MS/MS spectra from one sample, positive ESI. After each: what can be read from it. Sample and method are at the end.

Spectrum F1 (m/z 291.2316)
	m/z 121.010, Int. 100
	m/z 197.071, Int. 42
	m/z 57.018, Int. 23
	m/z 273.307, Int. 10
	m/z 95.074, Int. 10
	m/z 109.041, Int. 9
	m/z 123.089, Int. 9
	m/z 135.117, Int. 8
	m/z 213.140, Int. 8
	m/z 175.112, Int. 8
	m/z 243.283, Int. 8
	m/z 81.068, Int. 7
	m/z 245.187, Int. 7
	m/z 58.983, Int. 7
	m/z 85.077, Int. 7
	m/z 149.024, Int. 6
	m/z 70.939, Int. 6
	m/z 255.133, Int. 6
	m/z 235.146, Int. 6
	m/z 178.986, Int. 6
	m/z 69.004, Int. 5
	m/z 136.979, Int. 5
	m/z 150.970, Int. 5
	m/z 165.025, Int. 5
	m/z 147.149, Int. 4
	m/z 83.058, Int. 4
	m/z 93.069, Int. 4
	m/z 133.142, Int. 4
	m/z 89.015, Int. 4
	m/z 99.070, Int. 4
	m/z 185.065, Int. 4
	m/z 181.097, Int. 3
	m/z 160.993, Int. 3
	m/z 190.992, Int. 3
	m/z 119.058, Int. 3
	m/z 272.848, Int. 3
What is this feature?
Ion formula probably C19H31O2+. Much of the strong signal is not assigned to this ion. Retention time: 752 s.

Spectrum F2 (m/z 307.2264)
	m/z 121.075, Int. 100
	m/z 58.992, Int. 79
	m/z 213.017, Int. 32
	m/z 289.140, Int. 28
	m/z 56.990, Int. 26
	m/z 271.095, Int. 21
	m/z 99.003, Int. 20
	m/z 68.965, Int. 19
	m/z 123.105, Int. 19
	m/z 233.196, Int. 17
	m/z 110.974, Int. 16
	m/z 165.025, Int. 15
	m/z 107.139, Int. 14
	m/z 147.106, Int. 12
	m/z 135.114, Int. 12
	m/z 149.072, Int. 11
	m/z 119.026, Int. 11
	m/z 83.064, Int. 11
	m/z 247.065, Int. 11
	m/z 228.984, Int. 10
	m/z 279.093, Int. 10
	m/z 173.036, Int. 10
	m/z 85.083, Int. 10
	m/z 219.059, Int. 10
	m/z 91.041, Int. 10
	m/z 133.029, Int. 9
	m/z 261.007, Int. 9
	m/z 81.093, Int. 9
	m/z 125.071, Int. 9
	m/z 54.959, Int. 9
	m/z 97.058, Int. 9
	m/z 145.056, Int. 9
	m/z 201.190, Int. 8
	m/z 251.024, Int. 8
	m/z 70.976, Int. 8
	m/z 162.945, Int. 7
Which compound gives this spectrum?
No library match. No formula scored well. Retention time: 752 s.

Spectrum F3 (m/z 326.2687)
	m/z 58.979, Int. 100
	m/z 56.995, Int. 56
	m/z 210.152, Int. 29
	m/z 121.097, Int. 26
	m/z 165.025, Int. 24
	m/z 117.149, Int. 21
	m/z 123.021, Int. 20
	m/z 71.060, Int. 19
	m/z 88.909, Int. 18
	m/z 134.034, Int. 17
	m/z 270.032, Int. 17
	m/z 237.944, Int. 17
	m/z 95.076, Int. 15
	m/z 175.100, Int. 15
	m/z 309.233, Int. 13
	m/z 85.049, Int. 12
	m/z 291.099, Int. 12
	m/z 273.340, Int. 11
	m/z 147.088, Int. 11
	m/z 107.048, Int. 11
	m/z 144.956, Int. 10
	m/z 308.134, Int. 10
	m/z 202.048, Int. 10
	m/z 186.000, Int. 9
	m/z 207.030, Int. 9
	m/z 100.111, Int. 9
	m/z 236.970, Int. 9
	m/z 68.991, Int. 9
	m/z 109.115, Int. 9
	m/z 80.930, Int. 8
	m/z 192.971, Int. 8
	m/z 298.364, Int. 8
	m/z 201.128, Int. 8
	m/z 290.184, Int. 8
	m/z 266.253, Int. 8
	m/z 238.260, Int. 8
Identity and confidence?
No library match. No formula scored well. Retention time: 753 s.

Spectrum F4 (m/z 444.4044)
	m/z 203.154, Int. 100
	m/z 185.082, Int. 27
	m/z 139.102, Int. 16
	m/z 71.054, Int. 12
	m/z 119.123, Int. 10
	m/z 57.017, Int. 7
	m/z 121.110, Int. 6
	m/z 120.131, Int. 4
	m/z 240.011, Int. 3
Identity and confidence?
Ion formula C26H54NO4+; adduct and structure open. This scan alone may not settle the call. Much of the strong signal is not assigned to this ion. Retention time: 753 s.

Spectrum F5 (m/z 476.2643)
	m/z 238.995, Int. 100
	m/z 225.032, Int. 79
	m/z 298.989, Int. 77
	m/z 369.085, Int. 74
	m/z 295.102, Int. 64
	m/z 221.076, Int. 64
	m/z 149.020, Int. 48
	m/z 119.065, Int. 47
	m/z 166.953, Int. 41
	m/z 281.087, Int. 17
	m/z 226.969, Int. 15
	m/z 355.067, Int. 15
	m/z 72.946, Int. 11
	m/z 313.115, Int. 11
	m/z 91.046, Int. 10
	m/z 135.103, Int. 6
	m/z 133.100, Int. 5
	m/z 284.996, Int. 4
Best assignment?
Likely siloxane background ion. This scan alone may not settle the call. Estimated probability 0.93. Retention time: 753 s.

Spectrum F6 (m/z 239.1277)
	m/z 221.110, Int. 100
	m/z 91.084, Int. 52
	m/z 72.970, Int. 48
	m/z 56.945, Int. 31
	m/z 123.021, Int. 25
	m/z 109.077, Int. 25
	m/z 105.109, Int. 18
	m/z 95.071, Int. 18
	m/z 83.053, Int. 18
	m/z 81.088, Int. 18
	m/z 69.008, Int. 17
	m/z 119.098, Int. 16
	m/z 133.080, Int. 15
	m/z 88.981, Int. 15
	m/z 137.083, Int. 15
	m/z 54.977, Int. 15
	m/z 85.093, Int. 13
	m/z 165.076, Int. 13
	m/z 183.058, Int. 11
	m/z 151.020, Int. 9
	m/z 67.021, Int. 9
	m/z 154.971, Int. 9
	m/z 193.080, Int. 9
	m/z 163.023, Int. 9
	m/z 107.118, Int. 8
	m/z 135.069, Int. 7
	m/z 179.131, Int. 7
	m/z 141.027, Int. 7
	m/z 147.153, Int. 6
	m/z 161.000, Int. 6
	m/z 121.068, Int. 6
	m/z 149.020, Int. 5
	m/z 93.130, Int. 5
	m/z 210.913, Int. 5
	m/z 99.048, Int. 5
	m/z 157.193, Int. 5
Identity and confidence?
Ion formula probably C13H19O4+. This ion alone may not settle the call. Much of the strong signal is not assigned to this ion. Retention time: 753 s.

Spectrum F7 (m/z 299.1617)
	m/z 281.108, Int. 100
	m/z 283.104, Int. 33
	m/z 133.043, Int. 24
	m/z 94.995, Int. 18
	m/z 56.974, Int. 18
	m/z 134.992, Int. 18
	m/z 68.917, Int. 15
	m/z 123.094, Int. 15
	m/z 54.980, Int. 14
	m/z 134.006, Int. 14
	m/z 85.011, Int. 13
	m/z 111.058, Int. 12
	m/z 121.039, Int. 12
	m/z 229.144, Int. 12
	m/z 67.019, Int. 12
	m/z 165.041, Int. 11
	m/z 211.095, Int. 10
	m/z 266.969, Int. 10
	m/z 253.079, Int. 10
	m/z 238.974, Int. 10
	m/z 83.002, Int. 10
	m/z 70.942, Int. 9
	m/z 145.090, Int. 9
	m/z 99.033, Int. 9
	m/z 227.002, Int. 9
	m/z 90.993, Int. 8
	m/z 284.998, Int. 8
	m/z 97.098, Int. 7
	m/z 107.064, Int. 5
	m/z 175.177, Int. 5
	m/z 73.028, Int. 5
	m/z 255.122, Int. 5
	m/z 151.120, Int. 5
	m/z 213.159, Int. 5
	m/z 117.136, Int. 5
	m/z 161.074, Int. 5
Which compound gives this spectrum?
Ion formula probably C17H24NaO3+. This ion alone may not settle the call. Retention time: 753 s.

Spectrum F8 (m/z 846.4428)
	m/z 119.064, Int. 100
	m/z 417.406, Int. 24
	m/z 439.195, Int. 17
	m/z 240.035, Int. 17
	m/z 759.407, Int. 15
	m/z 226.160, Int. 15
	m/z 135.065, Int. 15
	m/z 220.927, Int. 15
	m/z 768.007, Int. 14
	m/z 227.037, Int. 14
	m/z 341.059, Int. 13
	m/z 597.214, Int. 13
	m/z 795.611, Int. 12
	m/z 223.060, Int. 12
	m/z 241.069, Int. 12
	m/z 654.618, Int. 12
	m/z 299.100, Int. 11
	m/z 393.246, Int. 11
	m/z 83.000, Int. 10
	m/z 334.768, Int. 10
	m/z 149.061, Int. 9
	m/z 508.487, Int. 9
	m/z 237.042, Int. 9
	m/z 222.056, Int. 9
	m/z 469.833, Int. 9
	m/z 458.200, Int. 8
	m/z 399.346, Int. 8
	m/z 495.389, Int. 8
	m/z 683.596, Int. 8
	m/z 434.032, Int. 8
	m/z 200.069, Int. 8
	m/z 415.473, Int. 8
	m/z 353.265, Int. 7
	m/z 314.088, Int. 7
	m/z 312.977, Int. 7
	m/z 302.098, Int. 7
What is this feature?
Ion formula probably C48H64NO12+. This ion alone may not settle the call. Retention time: 753 s.

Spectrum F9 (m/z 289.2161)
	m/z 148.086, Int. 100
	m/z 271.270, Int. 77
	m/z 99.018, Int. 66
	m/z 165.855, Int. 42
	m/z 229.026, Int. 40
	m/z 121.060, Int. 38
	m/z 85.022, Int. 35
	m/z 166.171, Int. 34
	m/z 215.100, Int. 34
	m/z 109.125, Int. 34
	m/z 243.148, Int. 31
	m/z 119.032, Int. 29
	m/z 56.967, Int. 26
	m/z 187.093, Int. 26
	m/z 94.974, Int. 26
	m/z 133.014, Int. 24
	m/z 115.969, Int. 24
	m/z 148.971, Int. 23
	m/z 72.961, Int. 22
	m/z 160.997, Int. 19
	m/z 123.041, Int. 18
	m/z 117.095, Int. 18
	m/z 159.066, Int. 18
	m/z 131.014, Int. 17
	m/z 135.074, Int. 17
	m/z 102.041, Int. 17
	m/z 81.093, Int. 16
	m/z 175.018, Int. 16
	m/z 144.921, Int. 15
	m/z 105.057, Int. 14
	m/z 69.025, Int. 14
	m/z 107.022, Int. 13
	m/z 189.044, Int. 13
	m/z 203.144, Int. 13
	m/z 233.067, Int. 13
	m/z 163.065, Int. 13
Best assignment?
Ion formula probably C19H29O2+. This scan alone may not settle the call. Much of the strong signal is not assigned to this ion. Retention time: 753 s.

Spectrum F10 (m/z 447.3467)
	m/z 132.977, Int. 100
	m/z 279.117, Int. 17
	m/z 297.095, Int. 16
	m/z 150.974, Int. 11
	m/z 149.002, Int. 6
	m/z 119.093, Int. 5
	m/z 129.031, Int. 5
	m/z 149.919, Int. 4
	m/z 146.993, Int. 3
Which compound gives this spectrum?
Ion formula probably C28H47O4+. This scan alone may not settle the call. Much of the strong signal is not assigned to this ion. Retention time: 753 s.

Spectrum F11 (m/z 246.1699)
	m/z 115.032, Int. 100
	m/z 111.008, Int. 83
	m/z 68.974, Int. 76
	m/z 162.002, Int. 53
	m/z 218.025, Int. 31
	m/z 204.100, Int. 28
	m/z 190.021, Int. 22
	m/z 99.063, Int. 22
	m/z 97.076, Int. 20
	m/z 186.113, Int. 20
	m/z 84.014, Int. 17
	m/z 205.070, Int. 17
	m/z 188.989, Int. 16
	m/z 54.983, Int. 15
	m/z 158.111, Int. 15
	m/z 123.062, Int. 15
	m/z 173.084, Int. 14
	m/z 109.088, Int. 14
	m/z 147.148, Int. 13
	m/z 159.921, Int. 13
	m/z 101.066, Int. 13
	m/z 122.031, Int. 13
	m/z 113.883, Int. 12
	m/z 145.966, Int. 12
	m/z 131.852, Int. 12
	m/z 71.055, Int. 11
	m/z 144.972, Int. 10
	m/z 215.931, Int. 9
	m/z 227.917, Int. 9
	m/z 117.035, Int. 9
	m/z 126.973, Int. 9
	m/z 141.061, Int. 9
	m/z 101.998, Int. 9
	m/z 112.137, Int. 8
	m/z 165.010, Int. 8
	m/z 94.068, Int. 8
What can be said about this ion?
Ion formula probably C12H24NO4+. Much of the strong signal is not assigned to this ion. Retention time: 754 s.

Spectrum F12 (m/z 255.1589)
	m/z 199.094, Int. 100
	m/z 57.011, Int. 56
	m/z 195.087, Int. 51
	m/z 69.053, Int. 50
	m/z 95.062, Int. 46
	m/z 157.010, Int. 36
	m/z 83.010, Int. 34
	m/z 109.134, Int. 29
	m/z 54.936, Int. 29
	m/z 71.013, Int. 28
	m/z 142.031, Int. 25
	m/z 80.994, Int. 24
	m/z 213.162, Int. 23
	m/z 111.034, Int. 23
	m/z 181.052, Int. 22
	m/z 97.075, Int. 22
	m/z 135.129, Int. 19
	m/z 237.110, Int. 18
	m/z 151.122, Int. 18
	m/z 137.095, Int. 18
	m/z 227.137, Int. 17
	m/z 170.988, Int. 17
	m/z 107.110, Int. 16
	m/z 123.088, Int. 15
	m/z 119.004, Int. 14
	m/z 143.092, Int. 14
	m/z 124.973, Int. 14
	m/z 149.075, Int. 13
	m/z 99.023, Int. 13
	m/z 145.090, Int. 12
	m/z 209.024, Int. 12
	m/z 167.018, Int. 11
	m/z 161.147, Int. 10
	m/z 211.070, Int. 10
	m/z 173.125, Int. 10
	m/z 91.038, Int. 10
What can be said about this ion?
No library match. No formula scored well. Retention time: 754 s.

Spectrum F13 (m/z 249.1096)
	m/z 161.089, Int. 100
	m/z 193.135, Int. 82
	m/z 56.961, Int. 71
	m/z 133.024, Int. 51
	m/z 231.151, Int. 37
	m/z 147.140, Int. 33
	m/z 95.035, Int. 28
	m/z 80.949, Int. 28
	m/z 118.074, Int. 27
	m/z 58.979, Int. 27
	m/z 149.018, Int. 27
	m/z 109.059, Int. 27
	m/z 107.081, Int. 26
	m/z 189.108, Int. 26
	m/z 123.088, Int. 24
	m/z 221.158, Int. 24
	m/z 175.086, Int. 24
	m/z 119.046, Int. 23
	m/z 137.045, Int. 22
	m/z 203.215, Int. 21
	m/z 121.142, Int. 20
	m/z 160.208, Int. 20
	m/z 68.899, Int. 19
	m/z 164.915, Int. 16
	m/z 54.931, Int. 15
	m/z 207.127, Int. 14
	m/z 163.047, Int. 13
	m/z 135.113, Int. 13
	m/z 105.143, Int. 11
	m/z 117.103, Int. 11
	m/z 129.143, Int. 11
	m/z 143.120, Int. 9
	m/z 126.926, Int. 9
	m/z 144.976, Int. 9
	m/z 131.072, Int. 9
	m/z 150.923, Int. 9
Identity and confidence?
Ion formula C12H18NaO4+; adduct and structure open. This ion alone may not settle the call. Much of the strong signal is not assigned to this ion. Retention time: 754 s.

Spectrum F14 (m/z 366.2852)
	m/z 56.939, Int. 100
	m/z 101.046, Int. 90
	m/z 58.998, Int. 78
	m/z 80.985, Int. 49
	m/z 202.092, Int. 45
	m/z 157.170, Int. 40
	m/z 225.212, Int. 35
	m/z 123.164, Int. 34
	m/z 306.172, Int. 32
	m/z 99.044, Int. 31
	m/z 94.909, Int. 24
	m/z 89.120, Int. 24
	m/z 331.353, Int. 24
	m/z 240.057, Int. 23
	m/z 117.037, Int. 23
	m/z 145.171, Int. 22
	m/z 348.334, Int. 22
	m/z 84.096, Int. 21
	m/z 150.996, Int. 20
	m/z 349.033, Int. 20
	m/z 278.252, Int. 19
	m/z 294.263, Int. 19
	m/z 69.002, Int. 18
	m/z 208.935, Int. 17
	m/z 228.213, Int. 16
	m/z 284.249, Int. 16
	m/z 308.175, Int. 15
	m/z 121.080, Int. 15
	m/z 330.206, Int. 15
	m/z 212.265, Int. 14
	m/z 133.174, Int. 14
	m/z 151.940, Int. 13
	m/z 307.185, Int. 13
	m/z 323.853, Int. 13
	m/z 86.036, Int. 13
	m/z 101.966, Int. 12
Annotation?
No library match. No formula scored well. Retention time: 754 s.

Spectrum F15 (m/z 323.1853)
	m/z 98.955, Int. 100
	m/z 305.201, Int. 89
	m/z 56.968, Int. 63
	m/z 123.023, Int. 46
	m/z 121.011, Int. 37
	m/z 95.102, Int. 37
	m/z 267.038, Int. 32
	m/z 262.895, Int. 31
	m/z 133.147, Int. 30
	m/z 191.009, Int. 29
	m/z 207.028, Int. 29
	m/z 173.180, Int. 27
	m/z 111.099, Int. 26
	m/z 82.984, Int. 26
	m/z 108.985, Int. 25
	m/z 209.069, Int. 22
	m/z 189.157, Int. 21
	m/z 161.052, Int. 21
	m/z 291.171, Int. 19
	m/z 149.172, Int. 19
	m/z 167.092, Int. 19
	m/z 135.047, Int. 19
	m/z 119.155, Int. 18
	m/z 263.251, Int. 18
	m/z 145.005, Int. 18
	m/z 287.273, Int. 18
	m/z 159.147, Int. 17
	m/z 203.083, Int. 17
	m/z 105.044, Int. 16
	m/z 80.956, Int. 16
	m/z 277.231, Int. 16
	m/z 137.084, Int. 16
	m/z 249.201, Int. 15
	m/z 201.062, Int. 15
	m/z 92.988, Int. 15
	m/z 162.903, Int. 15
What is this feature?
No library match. No formula scored well. Retention time: 754 s.

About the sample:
Source: Homo sapiens
Instrument: Orbitrap Eclipse
Study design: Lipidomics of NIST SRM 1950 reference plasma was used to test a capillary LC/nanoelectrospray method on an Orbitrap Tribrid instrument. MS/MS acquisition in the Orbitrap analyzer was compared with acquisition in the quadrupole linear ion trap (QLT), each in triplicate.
Method: MS/MS in quadrupole linear ion trap
Material: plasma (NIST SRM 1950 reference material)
Study: Maximizing MS/MS Acquisition for Lipidomics Using Capillary Separation and Orbitrap Tribrid Mass Spectrometer
